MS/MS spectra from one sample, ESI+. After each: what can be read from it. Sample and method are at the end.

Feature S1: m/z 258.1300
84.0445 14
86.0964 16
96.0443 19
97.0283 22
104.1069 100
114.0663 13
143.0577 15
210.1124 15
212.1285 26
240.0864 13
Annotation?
By mass alone: 104.1069 C5H14NO+, 86.0964 C5H12N+. Possible markers: 104.1069 (choline). No formula scored well. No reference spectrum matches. It comes off at 24 s.

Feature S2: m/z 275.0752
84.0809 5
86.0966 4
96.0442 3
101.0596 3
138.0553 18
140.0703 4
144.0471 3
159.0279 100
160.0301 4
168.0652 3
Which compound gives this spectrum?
[M+Na]+ of C10H12N4O4; a weak lead is Deoxyinosine, O=c1[nH]cnc2c1ncn2C1CC(O)C(CO)O1 or something close to it. Class: Purine nucleosides. (p = 0.62). It comes off at 31 s.
Peak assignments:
  84.0809 C5H10N+
  138.0553 C7H8NO2+
  159.0279 C5H4N4NaO+
Structure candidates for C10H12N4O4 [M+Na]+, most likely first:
  Deoxyinosine, O=c1[nH]cnc2c1ncn2C1CC(O)C(CO)O1 0.47
  not listed 0.53

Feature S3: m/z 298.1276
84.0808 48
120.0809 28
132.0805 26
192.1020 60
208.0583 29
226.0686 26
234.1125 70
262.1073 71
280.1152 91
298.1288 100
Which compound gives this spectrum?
Likely formula C14H19NO6 ([M+H]+, ion C14H20NO6+). (p = 0.84). It comes off at 31 s.
Peak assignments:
  84.0808 C5H10N+
  120.0809 C8H10N+
  132.0805 C9H10N+
  192.1020 C11H14NO2+
  234.1125 C13H16NO3+ (loss of CH2O2 + H2O)
  262.1073 C14H16NO4+ (loss of 2 H2O)
  298.1288 C14H20NO6+ precursor
Structure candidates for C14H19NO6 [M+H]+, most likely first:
  O=C(O)C(Cc1ccccc1)NCC(=O)C(O)C(O)CO 0.22
  O=C(O)C(Cc1ccccc1)NCC1(O)OCC(O)C1O 0.18
  O=CC(NC(Cc1ccccc1)C(=O)O)C(O)C(O)CO (in silico) 0.03
  not listed 0.57

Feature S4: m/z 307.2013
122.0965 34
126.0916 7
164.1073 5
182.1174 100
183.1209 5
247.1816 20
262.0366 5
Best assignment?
Ion formula probably C17H27N2O3+. (p = 0.51). It comes off at 153 s.
Peak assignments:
  122.0965 C8H12N+
  126.0916 C7H12NO+
  164.1073 C10H14NO+
  182.1174 C10H16NO2+

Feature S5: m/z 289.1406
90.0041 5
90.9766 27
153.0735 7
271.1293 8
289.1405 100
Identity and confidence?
Ion formula probably C15H22NaO4+. It comes off at 179 s.

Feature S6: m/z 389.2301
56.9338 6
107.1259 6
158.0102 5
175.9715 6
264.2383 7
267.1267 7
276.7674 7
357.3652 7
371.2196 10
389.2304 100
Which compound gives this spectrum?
Ion formula probably C21H34NaO5+. It comes off at 180 s.

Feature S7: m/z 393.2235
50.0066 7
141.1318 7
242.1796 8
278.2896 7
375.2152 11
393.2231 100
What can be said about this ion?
Ion formula probably C20H34NaO6+. It comes off at 233 s.

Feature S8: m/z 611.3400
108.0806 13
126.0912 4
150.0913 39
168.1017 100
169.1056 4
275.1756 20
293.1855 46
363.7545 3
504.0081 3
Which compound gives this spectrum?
Ion formula probably C33H47N4O7+. A better scan would help confirm this. (p = 0.74). It comes off at 271 s.
Peak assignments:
  108.0806 C7H10N+
  126.0912 C7H12NO+
  150.0913 C9H12NO+
  168.1017 C9H14NO2+
  275.1756 C16H23N2O2+
  293.1855 C16H25N2O3+

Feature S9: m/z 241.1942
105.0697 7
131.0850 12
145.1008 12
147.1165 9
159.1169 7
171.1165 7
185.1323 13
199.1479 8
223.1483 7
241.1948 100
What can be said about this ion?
Likely formula C18H28O2 ([M+H-2H2O]+, ion C18H25+). (p = 0.80). It comes off at 271 s.
Peak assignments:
  105.0697 C8H9+
  131.0850 C10H11+
  145.1008 C11H13+ (loss of C7H12)
  147.1165 C11H15+ (loss of C7H10)
  159.1169 C12H15+ (loss of C6H10)
  171.1165 C13H15+ (loss of C5H10)
  185.1323 C14H17+ (loss of C4H8)
  199.1479 C15H19+ (loss of C3H6)
  241.1948 C18H25+ precursor
Structure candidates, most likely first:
  19 norandrosterone, CC12CCC3C4CCC(O)CC4CCC3C1CCC2=O as [M+H-2H2O]+ 0.26
  CC1=C2CCC3C4=C(CCC3C2CC1)CC(O)CC4 as [M+H-H2O]+ 0.08
  CC12CCC3C4=C(CCCC4)CCC3C1CCC2=O as [M+H-H2O]+ 0.03
  not listed 0.63

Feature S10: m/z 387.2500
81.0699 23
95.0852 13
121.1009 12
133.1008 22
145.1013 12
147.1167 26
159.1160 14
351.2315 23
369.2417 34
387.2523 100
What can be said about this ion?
Likely formula C22H36O4 ([M+Na]+, ion C22H36NaO4+). (p = 0.74). It comes off at 289 s.
Peak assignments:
  81.0699 C6H9+
  95.0852 C7H11+
  121.1009 C9H13+
  133.1008 C10H13+
  145.1013 C11H13+
  147.1167 C11H15+
  159.1160 C12H15+
  387.2523 C22H36NaO4+ precursor

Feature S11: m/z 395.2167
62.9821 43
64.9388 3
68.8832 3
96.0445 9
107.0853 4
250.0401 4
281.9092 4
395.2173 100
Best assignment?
By mass alone: 107.0853 C8H11+, 96.0445 C5H6NO+. No formula scored well. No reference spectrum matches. It comes off at 303 s.

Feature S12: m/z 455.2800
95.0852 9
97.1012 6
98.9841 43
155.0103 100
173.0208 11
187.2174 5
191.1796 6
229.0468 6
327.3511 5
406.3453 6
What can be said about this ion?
By mass alone: 97.1012 C7H13+, 95.0852 C7H11+. No formula scored well. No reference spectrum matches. It comes off at 376 s.

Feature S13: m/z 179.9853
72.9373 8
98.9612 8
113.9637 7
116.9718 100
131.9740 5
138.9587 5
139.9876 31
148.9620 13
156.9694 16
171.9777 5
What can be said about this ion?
Reads as iron adduct ion (FeC5H6N3O+). (p = 0.97). It comes off at 518 s.

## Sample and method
Sample origin: Rattus norvegicus
Instrument: Q Exactive
Material: cecum
Setting: site MI
Extract: 50% MeOH
Method: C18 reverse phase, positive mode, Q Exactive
Study: CMI - SEED - Cecum Metabolomics
Tags: rat, cecum, SEED, CMI
